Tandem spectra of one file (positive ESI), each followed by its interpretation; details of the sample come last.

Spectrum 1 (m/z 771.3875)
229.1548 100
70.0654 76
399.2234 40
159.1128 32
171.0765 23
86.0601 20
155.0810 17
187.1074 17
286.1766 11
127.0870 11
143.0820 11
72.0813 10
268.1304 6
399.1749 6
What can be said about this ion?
Ion formula probably C33H55N8O13+. Confidence 0.54. tR 229 s.
Peak formulas, by exact mass: 70.0654 C4H8N+; 72.0813 C4H10N+; 86.0601 C4H8NO+; 127.0870 C6H11N2O+; 143.0820 C6H11N2O2+; 155.0810 C7H11N2O2+; 159.1128 C7H15N2O2+; 171.0765 C7H11N2O3+; 187.1074 C8H15N2O3+; 229.1548 C11H21N2O3+; 268.1304 C13H14N7+

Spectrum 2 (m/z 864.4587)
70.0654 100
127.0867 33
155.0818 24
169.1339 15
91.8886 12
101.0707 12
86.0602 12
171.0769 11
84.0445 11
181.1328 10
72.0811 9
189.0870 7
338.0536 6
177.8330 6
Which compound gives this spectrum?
By mass alone: 171.0769 C7H11N2O3+, 169.1339 C9H17N2O+, 155.0818 C7H11N2O2+, 127.0867 C6H11N2O+, 101.0707 C4H9N2O+, 86.0602 C4H8NO+, 84.0445 C4H6NO+, 72.0811 C4H10N+, 70.0654 C4H8N+. Often a marker: 70.0654 (proline immonium); isomers are possible. tR 229 s.

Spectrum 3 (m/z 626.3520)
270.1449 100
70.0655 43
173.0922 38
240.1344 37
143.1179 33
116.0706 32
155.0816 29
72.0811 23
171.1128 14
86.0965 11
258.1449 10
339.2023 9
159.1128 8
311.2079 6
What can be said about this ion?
Ion C28H48N7O9+, likely [M+H]+ of C28H47N7O9; structure open. Class: Polypeptides. Confidence 0.74. tR 239 s.
Peak formulas, by exact mass: 70.0655 C4H8N+; 72.0811 C4H10N+; 86.0965 C5H12N+; 116.0706 C5H10NO2+; 143.1179 C7H15N2O+; 155.0816 C7H11N2O2+; 159.1128 C7H15N2O2+; 171.1128 C8H15N2O2+; 173.0922 C7H13N2O3+; 240.1344 C11H18N3O3+; 258.1449 C11H20N3O4+; 270.1449 C12H20N3O4+; 311.2079 C15H27N4O3+

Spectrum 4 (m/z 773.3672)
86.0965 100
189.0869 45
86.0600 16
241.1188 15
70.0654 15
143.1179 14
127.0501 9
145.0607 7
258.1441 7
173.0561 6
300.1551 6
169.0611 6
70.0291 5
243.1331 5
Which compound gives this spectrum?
Ion formula probably C32H53N8O14+. Confidence 0.52. tR 274 s.
Peak formulas, by exact mass: 70.0291 C3H4NO+; 70.0654 C4H8N+; 86.0600 C4H8NO+; 86.0965 C5H12N+; 127.0501 C5H7N2O2+; 143.1179 C7H15N2O+; 145.0607 C5H9N2O3+; 169.0611 C7H9N2O3+; 189.0869 C7H13N2O4+; 243.1331 C11H19N2O4+; 258.1441 C11H20N3O4+; 300.1551 C13H22N3O5+

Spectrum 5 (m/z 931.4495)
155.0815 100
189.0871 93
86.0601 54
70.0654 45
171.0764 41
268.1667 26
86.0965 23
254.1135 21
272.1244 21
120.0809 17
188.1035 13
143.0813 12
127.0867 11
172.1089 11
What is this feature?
By mass alone: 171.0764 C7H11N2O3+, 155.0815 C7H11N2O2+, 143.0813 C6H11N2O2+, 127.0867 C6H11N2O+, 120.0809 C8H10N+, 86.0965 C5H12N+, 86.0601 C4H8NO+, 70.0654 C4H8N+. Often a marker: 120.0809 (phenylalanine immonium), 86.0965 (leucine or isoleucine immonium), 70.0654 (proline immonium); isomers are possible. tR 279 s.

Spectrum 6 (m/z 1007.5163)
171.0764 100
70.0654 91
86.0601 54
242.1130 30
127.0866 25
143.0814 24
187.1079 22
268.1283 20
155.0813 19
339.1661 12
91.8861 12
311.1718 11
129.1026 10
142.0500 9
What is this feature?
By mass alone: 171.0764 C7H11N2O3+, 155.0813 C7H11N2O2+, 143.0814 C6H11N2O2+, 142.0500 C6H8NO3+, 129.1026 C6H13N2O+, 127.0866 C6H11N2O+, 86.0601 C4H8NO+, 70.0654 C4H8N+. Often a marker: 70.0654 (proline immonium); isomers are possible. tR 228 s.

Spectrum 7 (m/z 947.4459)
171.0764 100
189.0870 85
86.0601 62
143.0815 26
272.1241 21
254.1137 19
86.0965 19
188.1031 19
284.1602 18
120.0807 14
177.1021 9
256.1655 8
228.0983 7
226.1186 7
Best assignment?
Tentatively CC(C)CC(NC(=O)CNC(=O)C1CC(O)CN1C(=O)C(NC(=O)CNC(=O)C1CC(O)CN1C(=O)C(Cc1ccccc1)NC(=O)CN)C(C)O)C(=O)N1CC(O)CC1C(=O)NCC(=O)O or a related isomer (C42H62N10O15, [M+H]+). Class: Carboxylic acids and derivatives. Confidence 0.55. tR 260 s.
Peak formulas, by exact mass: 86.0601 C4H8NO+; 86.0965 C5H12N+; 120.0807 C8H10N+; 143.0815 C6H11N2O2+; 171.0764 C7H11N2O3+; 177.1021 C10H13N2O+; 188.1031 C7H14N3O3+; 189.0870 C7H13N2O4+; 226.1186 C10H16N3O3+; 254.1137 C11H16N3O4+; 256.1655 C12H22N3O3+; 272.1241 C11H18N3O5+; 284.1602 C13H22N3O4+
Candidates for C42H62N10O15 [M+H]+, with the chance of each: CC(C)CC(NC(=O)CNC(=O)C1CC(O)CN1C(=O)C(NC(=O)CNC(=O)C1CC(O)CN1C(=O)C(Cc1ccccc1)NC(=O)CN)C(C)O)C(=O)N1CC(O)CC1C(=O)NCC(=O)O: 0.55; not listed: 0.45

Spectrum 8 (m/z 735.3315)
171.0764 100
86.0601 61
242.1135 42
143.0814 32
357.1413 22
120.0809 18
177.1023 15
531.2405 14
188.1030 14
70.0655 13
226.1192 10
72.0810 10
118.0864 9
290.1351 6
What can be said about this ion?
Ion C32H47N8O12+, likely [M+H]+ of C32H46N8O12; structure open. Confidence 0.79. tR 248 s.
Peak formulas, by exact mass: 70.0655 C4H8N+; 72.0810 C4H10N+; 86.0601 C4H8NO+; 118.0864 C5H12NO2+; 120.0809 C8H10N+; 143.0814 C6H11N2O2+; 171.0764 C7H11N2O3+; 177.1023 C10H13N2O+; 188.1030 C7H14N3O3+; 226.1192 C10H16N3O3+; 242.1135 C10H16N3O4+; 531.2405 C21H35N6O10+
Candidates for C32H46N8O12 [M+H]+, with the chance of each: CC(NC(=O)CNC(=O)C1CC(O)CN1C(=O)C(Cc1ccccc1)NC(=O)CN)C(=O)NC(CC(=O)O)C(=O)NCC(=O)NC(C(=O)O)C(C)C (in silico): 0.14; not listed: 0.86

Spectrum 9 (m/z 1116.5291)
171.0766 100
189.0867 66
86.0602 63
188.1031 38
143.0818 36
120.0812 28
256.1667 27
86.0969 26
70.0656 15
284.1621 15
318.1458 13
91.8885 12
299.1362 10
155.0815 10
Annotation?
By mass alone: 171.0766 C7H11N2O3+, 155.0815 C7H11N2O2+, 143.0818 C6H11N2O2+, 120.0812 C8H10N+, 86.0969 C5H12N+, 86.0602 C4H8NO+, 70.0656 C4H8N+. Often a marker: 120.0812 (phenylalanine immonium), 86.0969 (leucine or isoleucine immonium), 70.0656 (proline immonium); isomers are possible. tR 269 s.

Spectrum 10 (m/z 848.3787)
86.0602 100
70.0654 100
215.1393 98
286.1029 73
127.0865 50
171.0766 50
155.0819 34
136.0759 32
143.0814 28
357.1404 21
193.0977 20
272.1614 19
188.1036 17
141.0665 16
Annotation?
By mass alone: 171.0766 C7H11N2O3+, 155.0819 C7H11N2O2+, 143.0814 C6H11N2O2+, 136.0759 C8H10NO+, 127.0865 C6H11N2O+, 86.0602 C4H8NO+, 70.0654 C4H8N+. Often a marker: 136.0759 (tyrosine immonium), 70.0654 (proline immonium); isomers are possible. tR 222 s.

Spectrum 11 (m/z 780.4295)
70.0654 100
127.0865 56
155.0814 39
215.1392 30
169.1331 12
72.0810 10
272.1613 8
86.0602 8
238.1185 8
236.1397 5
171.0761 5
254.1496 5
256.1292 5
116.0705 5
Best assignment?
By mass alone: 171.0761 C7H11N2O3+, 169.1331 C9H17N2O+, 155.0814 C7H11N2O2+, 127.0865 C6H11N2O+, 86.0602 C4H8NO+, 72.0810 C4H10N+, 70.0654 C4H8N+. Often a marker: 70.0654 (proline immonium); isomers are possible. tR 242 s.

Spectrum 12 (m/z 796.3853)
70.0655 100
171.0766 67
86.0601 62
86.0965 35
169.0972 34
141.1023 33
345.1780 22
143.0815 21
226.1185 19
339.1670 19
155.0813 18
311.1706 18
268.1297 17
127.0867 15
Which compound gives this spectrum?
By mass alone: 171.0766 C7H11N2O3+, 169.0972 C8H13N2O2+, 155.0813 C7H11N2O2+, 143.0815 C6H11N2O2+, 141.1023 C7H13N2O+, 127.0867 C6H11N2O+, 86.0965 C5H12N+, 86.0601 C4H8NO+, 70.0655 C4H8N+. Often a marker: 86.0965 (leucine or isoleucine immonium), 70.0655 (proline immonium); isomers are possible. tR 267 s.

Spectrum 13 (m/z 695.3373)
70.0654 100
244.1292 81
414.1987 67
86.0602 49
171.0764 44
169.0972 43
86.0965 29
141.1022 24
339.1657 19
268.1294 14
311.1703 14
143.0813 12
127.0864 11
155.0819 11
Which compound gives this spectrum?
Ion C30H47N8O11+, likely [M+H]+ of C30H46N8O11; structure open. Class: Polypeptides. Confidence 0.85. tR 255 s.
Peak formulas, by exact mass: 70.0654 C4H8N+; 86.0602 C4H8NO+; 86.0965 C5H12N+; 127.0864 C6H11N2O+; 141.1022 C7H13N2O+; 143.0813 C6H11N2O2+; 155.0819 C7H11N2O2+; 169.0972 C8H13N2O2+; 171.0764 C7H11N2O3+; 244.1292 C10H18N3O4+; 268.1294 C12H18N3O4+; 414.1987 C17H28N5O7+

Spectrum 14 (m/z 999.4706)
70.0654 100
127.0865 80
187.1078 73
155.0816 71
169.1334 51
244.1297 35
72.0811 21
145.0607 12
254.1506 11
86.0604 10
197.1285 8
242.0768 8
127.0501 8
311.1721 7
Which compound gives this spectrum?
By mass alone: 169.1334 C9H17N2O+, 155.0816 C7H11N2O2+, 145.0607 C5H9N2O3+, 127.0865 C6H11N2O+, 127.0501 C5H7N2O2+, 86.0604 C4H8NO+, 72.0811 C4H10N+, 70.0654 C4H8N+. Often a marker: 70.0654 (proline immonium); isomers are possible. tR 225 s.

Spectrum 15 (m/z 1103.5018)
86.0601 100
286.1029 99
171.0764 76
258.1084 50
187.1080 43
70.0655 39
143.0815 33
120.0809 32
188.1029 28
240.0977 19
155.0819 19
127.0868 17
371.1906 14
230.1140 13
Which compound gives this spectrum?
By mass alone: 171.0764 C7H11N2O3+, 155.0819 C7H11N2O2+, 143.0815 C6H11N2O2+, 127.0868 C6H11N2O+, 120.0809 C8H10N+, 86.0601 C4H8NO+, 70.0655 C4H8N+. Often a marker: 120.0809 (phenylalanine immonium), 70.0655 (proline immonium); isomers are possible. tR 265 s.

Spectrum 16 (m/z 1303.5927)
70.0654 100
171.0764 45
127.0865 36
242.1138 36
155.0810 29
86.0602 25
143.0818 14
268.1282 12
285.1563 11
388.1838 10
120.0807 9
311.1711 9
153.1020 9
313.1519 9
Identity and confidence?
By mass alone: 171.0764 C7H11N2O3+, 153.1020 C8H13N2O+, 143.0818 C6H11N2O2+, 127.0865 C6H11N2O+, 120.0807 C8H10N+, 86.0602 C4H8NO+, 70.0654 C4H8N+. Often a marker: 70.0654 (proline immonium); isomers are possible. tR 243 s.

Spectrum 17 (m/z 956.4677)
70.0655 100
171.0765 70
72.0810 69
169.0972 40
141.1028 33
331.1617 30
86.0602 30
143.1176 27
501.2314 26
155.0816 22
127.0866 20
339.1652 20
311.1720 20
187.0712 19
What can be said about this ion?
By mass alone: 171.0765 C7H11N2O3+, 169.0972 C8H13N2O2+, 155.0816 C7H11N2O2+, 143.1176 C7H15N2O+, 141.1028 C7H13N2O+, 127.0866 C6H11N2O+, 86.0602 C4H8NO+, 72.0810 C4H10N+, 70.0655 C4H8N+. Often a marker: 70.0655 (proline immonium); isomers are possible. tR 224 s.

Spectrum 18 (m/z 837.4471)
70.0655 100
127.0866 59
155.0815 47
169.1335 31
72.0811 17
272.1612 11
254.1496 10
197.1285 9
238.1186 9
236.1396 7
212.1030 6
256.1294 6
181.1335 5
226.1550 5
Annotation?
By mass alone: 169.1335 C9H17N2O+, 155.0815 C7H11N2O2+, 127.0866 C6H11N2O+, 72.0811 C4H10N+, 70.0655 C4H8N+. Often a marker: 70.0655 (proline immonium); isomers are possible. tR 233 s.

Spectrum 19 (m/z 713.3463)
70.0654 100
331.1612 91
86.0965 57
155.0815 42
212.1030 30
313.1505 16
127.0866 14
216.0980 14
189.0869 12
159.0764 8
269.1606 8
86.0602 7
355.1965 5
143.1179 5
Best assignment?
By mass alone: 159.0764 C6H11N2O3+, 155.0815 C7H11N2O2+, 127.0866 C6H11N2O+, 86.0965 C5H12N+, 86.0602 C4H8NO+, 70.0654 C4H8N+. Often a marker: 86.0965 (leucine or isoleucine immonium), 70.0654 (proline immonium); isomers are possible. tR 268 s.

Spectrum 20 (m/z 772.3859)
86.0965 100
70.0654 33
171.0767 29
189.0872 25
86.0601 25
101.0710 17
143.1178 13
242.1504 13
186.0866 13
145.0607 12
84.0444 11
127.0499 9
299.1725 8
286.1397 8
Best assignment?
By mass alone: 171.0767 C7H11N2O3+, 145.0607 C5H9N2O3+, 143.1178 C7H15N2O+, 127.0499 C5H7N2O2+, 101.0710 C4H9N2O+, 86.0965 C5H12N+, 86.0601 C4H8NO+, 84.0444 C4H6NO+, 70.0654 C4H8N+. Often a marker: 86.0965 (leucine or isoleucine immonium), 70.0654 (proline immonium); isomers are possible. tR 263 s.

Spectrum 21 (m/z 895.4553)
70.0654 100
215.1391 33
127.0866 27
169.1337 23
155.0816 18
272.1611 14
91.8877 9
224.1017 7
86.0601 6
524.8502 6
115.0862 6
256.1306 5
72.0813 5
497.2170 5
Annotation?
By mass alone: 169.1337 C9H17N2O+, 155.0816 C7H11N2O2+, 127.0866 C6H11N2O+, 115.0862 C5H11N2O+, 86.0601 C4H8NO+, 72.0813 C4H10N+, 70.0654 C4H8N+. Often a marker: 70.0654 (proline immonium); isomers are possible. tR 273 s.

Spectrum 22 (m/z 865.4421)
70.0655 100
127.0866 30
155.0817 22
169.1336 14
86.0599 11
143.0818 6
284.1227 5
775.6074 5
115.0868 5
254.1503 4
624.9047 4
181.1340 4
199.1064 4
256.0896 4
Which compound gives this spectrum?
By mass alone: 169.1336 C9H17N2O+, 155.0817 C7H11N2O2+, 143.0818 C6H11N2O2+, 127.0866 C6H11N2O+, 86.0599 C4H8NO+, 70.0655 C4H8N+. Often a marker: 70.0655 (proline immonium); isomers are possible. tR 239 s.

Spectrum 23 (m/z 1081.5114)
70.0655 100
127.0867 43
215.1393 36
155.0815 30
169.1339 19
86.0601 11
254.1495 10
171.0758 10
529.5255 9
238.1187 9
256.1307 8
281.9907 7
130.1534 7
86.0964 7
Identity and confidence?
By mass alone: 169.1339 C9H17N2O+, 155.0815 C7H11N2O2+, 127.0867 C6H11N2O+, 86.0964 C5H12N+, 86.0601 C4H8NO+, 70.0655 C4H8N+. Often a marker: 70.0655 (proline immonium); isomers are possible. tR 256 s.

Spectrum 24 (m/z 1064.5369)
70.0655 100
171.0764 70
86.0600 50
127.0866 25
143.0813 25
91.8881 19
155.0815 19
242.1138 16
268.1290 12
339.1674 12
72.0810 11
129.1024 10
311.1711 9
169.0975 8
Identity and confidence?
By mass alone: 171.0764 C7H11N2O3+, 169.0975 C8H13N2O2+, 155.0815 C7H11N2O2+, 143.0813 C6H11N2O2+, 129.1024 C6H13N2O+, 127.0866 C6H11N2O+, 86.0600 C4H8NO+, 72.0810 C4H10N+, 70.0655 C4H8N+. Often a marker: 70.0655 (proline immonium); isomers are possible. tR 227 s.

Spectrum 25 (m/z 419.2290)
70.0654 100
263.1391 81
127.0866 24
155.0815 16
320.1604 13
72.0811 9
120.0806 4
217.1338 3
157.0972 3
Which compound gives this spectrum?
By mass alone: 155.0815 C7H11N2O2+, 127.0866 C6H11N2O+, 72.0811 C4H10N+, 70.0654 C4H8N+. Often a marker: 70.0654 (proline immonium); isomers are possible. Ranked ion formulas (unconfirmed): C21H31N4O5+ (score 0.49, explains 100%). tR 258 s.

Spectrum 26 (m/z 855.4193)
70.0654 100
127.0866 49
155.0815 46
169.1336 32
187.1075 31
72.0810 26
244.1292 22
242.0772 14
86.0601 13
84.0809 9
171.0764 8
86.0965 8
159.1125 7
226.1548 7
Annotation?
By mass alone: 171.0764 C7H11N2O3+, 169.1336 C9H17N2O+, 159.1125 C7H15N2O2+, 155.0815 C7H11N2O2+, 127.0866 C6H11N2O+, 86.0965 C5H12N+, 86.0601 C4H8NO+, 84.0809 C5H10N+, 72.0810 C4H10N+, 70.0654 C4H8N+. Often a marker: 70.0654 (proline immonium); isomers are possible. tR 245 s.

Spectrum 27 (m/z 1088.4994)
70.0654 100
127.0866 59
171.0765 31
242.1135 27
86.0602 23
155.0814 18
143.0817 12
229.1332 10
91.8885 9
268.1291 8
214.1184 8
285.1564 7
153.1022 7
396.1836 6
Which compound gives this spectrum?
By mass alone: 171.0765 C7H11N2O3+, 155.0814 C7H11N2O2+, 153.1022 C8H13N2O+, 143.0817 C6H11N2O2+, 127.0866 C6H11N2O+, 86.0602 C4H8NO+, 70.0654 C4H8N+. Often a marker: 70.0654 (proline immonium); isomers are possible. tR 234 s.

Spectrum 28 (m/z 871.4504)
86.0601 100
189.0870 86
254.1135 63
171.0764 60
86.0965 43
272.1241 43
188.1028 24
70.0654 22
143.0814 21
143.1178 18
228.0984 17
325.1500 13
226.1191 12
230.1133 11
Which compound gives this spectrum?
By mass alone: 171.0764 C7H11N2O3+, 143.1178 C7H15N2O+, 143.0814 C6H11N2O2+, 86.0965 C5H12N+, 86.0601 C4H8NO+, 70.0654 C4H8N+. Often a marker: 86.0965 (leucine or isoleucine immonium), 70.0654 (proline immonium); isomers are possible. tR 249 s.

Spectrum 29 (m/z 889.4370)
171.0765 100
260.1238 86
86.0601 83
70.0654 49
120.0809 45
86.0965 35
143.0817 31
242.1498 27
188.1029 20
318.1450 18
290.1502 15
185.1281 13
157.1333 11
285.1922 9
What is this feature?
Ion formula probably C40H61N10O13+. Confidence 0.56. tR 262 s.
Peak formulas, by exact mass: 70.0654 C4H8N+; 86.0601 C4H8NO+; 86.0965 C5H12N+; 120.0809 C8H10N+; 143.0817 C6H11N2O2+; 157.1333 C8H17N2O+; 171.0765 C7H11N2O3+; 185.1281 C9H17N2O2+; 188.1029 C7H14N3O3+; 242.1498 C11H20N3O3+; 260.1238 C10H18N3O5+; 285.1922 C13H25N4O3+; 290.1502 C15H20N3O3+; 318.1450 C16H20N3O4+

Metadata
Instrument: Q Exactive
Material: spent coffee grounds
Run type: medium control
Time: 8 days
Method: C18 positive mode Q Exactive
Extract: methanol-water 4:1
Title: Paenibacillus in spent coffee grounds
